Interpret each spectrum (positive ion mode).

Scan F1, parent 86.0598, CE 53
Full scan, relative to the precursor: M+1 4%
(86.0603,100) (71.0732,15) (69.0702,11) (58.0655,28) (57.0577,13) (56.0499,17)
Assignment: Ion C4H8NO+, likely [M+H]+ of C4H7NO; structure open. Retention 1951 s.
Fragment ions: m/z 86.0603 C4H8NO+ (precursor); m/z 58.0655 C3H8N+ loss of CO; m/z 56.0499 C3H6N+ loss of CH2O

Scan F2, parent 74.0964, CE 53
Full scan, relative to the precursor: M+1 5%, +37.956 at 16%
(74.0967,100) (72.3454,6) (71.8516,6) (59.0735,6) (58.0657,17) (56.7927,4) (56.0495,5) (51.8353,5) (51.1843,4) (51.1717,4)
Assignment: The ion is C4H12N+. Retention 1958 s.

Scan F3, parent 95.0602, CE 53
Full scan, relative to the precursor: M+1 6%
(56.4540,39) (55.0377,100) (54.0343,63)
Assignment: The ion is C5H7N2+. Some main peaks are unassigned, so the spectrum may be mixed. Retention 1955 s.

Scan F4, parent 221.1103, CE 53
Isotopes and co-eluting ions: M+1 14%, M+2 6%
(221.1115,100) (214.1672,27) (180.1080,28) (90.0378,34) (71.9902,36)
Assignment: [M+H]+ of C12H16N2S, probably Xylazine, Cc1cccc(C)c1NC1=NCCCS1. Likely class: Benzene and substituted derivatives. Retention 1958 s.
Possible structures for C12H16N2S [M+H]+ (probability): Xylazine, Cc1cccc(C)c1NC1=NCCCS1, p=0.71; N-(3,5-dimethylphenyl)-5,6-dihydro-4H-1,3-thiazin-2-amine, Cc1cc(C)cc(NC2=NCCCS2)c1, p=0.04; N-(2,5-dimethylphenyl)-5,6-dihydro-4H-1,3-thiazin-2-amine, Cc1ccc(C)c(NC2=NCCCS2)c1, p=0.04; something else, p=0.21
Fragment ions: m/z 221.1115 C12H17N2S+ (precursor); m/z 90.0378 C3H8NS+ loss of C9H9N; m/z 71.9902 C2H2NS+ loss of C10H15N

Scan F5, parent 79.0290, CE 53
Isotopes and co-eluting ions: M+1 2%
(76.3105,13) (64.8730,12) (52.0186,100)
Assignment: The ion is C4H3N2+. This scan alone may not settle the call. Retention 1958 s.
Fragment ions: m/z 52.0186 C3H2N+ loss of HCN

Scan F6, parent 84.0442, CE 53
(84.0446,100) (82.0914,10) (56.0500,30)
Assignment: Ion C4H6NO+, likely [M+H]+ of C4H5NO; structure open. The spectrum may be mixed. Retention 1959 s.
Fragment ions: m/z 84.0446 C4H6NO+ (precursor); m/z 56.0500 C3H6N+ loss of CO

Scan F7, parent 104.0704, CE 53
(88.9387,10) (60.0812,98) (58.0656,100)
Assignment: Ion C4H10NO2+, likely [M+H]+ of C4H9NO2; structure open. Likely class: Carboxylic acids and derivatives. The spectrum may be mixed. Retention 1952 s.
Possible structures for C4H9NO2 [M+H]+ (probability): Dimethylglycine, CN(C)CC(=O)O, p=0.27; N-Ethylglycine, CCNCC(=O)O, p=0.09; 3-amino-1-hydroxybutan-2-one, CC(N)C(=O)CO, p=0.04; something else, p=0.60
Fragment ions: m/z 60.0812 C3H10N+ loss of CO2; m/z 58.0656 C3H8N+ loss of CH2O2

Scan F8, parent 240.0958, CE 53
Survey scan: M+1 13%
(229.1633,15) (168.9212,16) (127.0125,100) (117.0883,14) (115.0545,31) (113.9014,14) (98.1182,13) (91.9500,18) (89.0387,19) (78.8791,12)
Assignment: The ion is C13H17ClNO+. What was isolated is the M+2 isotope of that ion. Retention 1962 s.

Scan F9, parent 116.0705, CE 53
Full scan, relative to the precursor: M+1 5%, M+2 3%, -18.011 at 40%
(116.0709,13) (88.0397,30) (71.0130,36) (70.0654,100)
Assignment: [M+H]+ of C5H9NO2; best candidate, uncertain: Proline, O=C(O)C1CCCN1. Likely class: Carboxylic acids and derivatives. Retention 1962 s.
Possible structures for C5H9NO2 [M+H]+ (probability): Proline, O=C(O)C1CCCN1, p=0.59; something else, p=0.41
Fragment ions: m/z 116.0709 C5H10NO2+ (precursor); m/z 88.0397 C3H6NO2+ loss of C2H4; m/z 71.0130 C3H3O2+ loss of C2H7N; m/z 70.0654 C4H8N+ loss of CH2O2

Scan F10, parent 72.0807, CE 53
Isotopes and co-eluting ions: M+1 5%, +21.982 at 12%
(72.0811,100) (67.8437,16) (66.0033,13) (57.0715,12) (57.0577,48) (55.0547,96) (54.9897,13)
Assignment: Ion C4H10N+, likely [M+H]+ of C4H9N; structure open. Retention 1951 s.
Fragment ions: m/z 72.0811 C4H10N+ (precursor); m/z 55.0547 C4H7+ loss of NH3

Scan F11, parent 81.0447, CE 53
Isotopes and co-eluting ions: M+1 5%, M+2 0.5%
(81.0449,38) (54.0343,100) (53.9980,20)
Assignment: Ion C4H5N2+, likely [M+H]+ of C4H4N2; structure open. Retention 1954 s.
Possible structures for C4H4N2 [M+H]+ (probability): Pyrimidine, c1cncnc1, p=0.29; Pyridazine, c1ccnnc1, p=0.07; Pyrazine, c1cnccn1, p=0.07; something else, p=0.57
Fragment ions: m/z 81.0449 C4H5N2+ (precursor); m/z 54.0343 C3H4N+ loss of HCN

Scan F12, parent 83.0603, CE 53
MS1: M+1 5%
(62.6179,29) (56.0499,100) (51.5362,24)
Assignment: Ion C4H7N2+, likely [M+H]+ of C4H6N2; structure open. This scan alone may not settle the call. Retention 1958 s.
Possible structures for C4H6N2 [M+H]+ (probability): Fomepizole, Cc1cn[nH]c1, p=0.19; 1-Methylimidazole, Cn1ccnc1, p=0.04; something else, p=0.77
Fragment ions: m/z 56.0499 C3H6N+ loss of HCN

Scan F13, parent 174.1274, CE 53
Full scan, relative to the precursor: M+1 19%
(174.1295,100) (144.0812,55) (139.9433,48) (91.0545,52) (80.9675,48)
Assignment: Ion C12H16N+, likely [M+H]+ of C12H15N; structure open. Retention 1959 s.
Possible structures (probability): C#CCNC(C)Cc1ccccc1 as [M+H]+, p=0.34; 1,2,3,4-tetramethyl-3H-indol-1-ium, CC1=[N+](C)c2cccc(C)c2C1C as [M]+, p=0.04; something else, p=0.62
Fragment ions: m/z 174.1295 C12H16N+ (precursor); m/z 144.0812 C10H10N+ loss of C2H6; m/z 91.0545 C7H7+ loss of C5H9N

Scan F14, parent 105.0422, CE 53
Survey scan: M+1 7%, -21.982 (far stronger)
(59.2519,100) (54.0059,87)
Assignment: Tentative composition C4H6N2Na+. This ion alone may not settle the call. Retention 1955 s.

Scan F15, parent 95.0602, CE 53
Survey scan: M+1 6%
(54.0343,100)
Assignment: The ion is C5H7N2+. Retention 1958 s.
Fragment ions: m/z 54.0343 C3H4N+ loss of C2H3N

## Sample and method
Organism: Rattus norvegicus
Mass spectrometer: Thermo Q Exactive Orbitrap
Study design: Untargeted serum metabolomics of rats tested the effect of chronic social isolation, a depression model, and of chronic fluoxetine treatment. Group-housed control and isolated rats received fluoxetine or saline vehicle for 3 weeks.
Material: serum
Health: control (group housed)
Treatment: vehicle (saline)
Time: 3 weeks treatment
Sample: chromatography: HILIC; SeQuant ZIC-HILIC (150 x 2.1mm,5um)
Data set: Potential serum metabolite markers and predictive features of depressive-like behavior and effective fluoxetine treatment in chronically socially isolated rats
